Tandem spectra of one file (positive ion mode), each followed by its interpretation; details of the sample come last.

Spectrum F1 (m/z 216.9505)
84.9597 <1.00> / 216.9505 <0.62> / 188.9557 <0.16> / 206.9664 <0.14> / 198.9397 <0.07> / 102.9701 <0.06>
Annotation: Reads as inorganic or metal-containing ion. Confidence 0.80. RT 0.8 min.

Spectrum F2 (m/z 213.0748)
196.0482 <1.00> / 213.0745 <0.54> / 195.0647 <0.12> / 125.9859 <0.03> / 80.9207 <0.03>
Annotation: Tentatively Arginine, NC(N)=NCCCC(N)C(=O)O (C6H14N4O2, [M+K]+). Class: Carboxylic acids and derivatives. Another ion of the same compound would help confirm this. Confidence 0.65. RT 0.9 min.
Peak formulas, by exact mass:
  m/z 213.0745 precursor
  m/z 196.0482 C6H11KN3O2+ (loss of NH3)
  m/z 195.0647 C6H12KN4O+ (loss of H2O)

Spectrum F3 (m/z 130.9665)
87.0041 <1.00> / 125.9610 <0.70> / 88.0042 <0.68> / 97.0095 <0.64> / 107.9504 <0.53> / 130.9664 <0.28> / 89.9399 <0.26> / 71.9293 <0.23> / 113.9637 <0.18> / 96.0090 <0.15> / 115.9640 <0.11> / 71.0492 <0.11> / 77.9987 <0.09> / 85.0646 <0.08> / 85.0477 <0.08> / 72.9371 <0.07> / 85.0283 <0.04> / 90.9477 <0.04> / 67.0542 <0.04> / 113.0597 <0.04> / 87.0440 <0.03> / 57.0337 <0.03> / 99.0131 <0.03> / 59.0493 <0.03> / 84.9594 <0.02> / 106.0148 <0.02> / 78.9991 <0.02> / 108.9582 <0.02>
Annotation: Probably not a sample metabolite as such: iron adduct ion, FeC2H5NO2+. Confidence 0.97. RT 0.1 min.

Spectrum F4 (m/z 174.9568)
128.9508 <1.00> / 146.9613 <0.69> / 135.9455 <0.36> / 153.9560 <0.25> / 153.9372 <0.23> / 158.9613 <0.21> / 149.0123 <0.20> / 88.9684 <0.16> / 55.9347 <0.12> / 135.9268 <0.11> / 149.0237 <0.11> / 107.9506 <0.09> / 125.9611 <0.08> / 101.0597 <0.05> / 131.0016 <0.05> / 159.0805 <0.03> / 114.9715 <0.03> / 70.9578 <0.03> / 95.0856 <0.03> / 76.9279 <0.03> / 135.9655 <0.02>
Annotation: Reads as inorganic or metal-containing ion. Confidence 0.80. RT 0.5 min.

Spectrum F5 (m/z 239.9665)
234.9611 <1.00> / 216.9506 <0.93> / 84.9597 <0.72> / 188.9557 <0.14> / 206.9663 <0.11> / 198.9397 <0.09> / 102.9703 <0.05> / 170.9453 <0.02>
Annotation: Reads as inorganic or metal-containing ion. Confidence 0.80. RT 0.8 min.

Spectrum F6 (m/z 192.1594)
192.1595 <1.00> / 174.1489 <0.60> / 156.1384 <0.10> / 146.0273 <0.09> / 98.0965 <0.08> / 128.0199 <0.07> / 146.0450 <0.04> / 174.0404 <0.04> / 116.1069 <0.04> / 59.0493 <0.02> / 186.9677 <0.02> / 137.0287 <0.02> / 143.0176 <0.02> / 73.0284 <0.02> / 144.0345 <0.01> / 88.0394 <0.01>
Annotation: [M+H]+ of C9H21NO3, probably Triisopropanolamine, CC(O)CN(CC(C)O)CC(C)O. Class: Organonitrogen compounds. Confidence 0.90. RT 1.0 min.
Peak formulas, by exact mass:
  m/z 192.1595 precursor
  m/z 174.1489 C9H20NO2+ (loss of H2O)
  m/z 156.1384 C9H18NO+ (loss of 2 H2O)
  m/z 116.1069 C6H14NO+ (loss of C3H8O2)
  m/z 98.0965 C6H12N+ (loss of C3H10O3)
  m/z 59.0493 C3H7O+
Candidates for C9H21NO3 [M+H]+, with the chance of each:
  Triisopropanolamine, CC(O)CN(CC(C)O)CC(C)O: 0.90
  not listed: 0.10

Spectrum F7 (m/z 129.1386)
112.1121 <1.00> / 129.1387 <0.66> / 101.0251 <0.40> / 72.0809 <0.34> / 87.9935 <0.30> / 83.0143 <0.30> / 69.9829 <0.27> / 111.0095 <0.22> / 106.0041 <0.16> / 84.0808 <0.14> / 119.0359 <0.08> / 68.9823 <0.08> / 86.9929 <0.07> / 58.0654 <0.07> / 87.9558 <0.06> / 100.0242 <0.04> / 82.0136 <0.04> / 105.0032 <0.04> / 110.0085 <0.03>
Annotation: The ion is C7H17N2+. May be an in-source fragment. RT 0.8 min.

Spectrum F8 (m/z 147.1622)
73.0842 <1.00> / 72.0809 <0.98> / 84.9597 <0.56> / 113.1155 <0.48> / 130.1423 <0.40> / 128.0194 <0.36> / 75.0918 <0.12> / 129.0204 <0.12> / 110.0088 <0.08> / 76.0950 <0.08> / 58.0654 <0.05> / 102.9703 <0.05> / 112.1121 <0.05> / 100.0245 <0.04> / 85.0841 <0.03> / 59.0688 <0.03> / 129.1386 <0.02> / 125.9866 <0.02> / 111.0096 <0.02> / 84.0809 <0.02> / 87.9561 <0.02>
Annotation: By mass alone: 75.0918 C3H11N2+, 72.0809 C4H10N+, 58.0654 C3H8N+. Formula: undetermined. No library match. RT 0.7 min.

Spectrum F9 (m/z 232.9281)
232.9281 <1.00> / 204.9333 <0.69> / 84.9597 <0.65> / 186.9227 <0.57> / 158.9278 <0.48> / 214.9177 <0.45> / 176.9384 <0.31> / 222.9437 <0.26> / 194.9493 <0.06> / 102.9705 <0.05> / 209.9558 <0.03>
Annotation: Reads as inorganic or metal-containing ion. Confidence 0.80. RT 0.8 min.

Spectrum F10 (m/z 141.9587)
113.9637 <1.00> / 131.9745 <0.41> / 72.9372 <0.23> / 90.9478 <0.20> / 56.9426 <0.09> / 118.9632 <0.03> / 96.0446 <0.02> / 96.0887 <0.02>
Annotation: Reads as inorganic or metal-containing ion. Confidence 0.80. RT 0.7 min.

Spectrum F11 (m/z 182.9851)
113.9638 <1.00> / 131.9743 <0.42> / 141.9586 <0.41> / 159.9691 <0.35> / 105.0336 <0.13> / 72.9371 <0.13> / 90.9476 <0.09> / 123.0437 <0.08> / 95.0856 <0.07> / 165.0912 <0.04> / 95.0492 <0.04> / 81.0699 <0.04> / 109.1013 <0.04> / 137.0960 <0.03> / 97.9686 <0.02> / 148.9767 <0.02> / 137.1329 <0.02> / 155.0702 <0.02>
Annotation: Reads as inorganic or metal-containing ion. Confidence 0.80. RT 0.1 min.

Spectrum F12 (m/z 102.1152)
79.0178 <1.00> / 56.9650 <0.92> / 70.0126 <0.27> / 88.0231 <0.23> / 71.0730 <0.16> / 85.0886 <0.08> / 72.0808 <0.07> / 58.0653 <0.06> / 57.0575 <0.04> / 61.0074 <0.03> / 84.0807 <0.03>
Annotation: Mass differences fit CH5N to 71.0730. By mass alone: 72.0808 C4H10N+, 58.0653 C3H8N+. Formula: undetermined. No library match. RT 0.7 min.

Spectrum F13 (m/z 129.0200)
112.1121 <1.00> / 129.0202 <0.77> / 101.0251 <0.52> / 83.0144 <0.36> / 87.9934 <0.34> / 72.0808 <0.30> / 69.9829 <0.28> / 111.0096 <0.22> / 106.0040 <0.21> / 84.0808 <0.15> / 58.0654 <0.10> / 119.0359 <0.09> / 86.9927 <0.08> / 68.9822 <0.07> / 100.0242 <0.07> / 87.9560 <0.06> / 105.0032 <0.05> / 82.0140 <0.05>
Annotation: Mass differences fit H2O to 111.0096, CO to 101.0251, CH2O2 to 83.0144. Formula: undetermined. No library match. RT 0.8 min.

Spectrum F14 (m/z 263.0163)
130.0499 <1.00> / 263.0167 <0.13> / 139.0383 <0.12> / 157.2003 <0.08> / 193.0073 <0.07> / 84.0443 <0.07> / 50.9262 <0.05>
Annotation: The ion is C7H12KO8+. Another ion of the same compound would help confirm this. Some main peaks are unassigned, so the spectrum may be mixed. RT 1.2 min.

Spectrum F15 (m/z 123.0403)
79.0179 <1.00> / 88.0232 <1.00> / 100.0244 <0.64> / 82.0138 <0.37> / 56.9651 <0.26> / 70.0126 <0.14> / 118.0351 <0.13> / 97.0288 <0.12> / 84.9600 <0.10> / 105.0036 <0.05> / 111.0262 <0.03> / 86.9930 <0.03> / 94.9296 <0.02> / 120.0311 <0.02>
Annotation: Formula: undetermined. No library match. RT 0.8 min.

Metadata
Sample origin: Arabidopsis thaliana
Instrument: Q Exactive
This injection: genotype: tt4-2 mutant
Project: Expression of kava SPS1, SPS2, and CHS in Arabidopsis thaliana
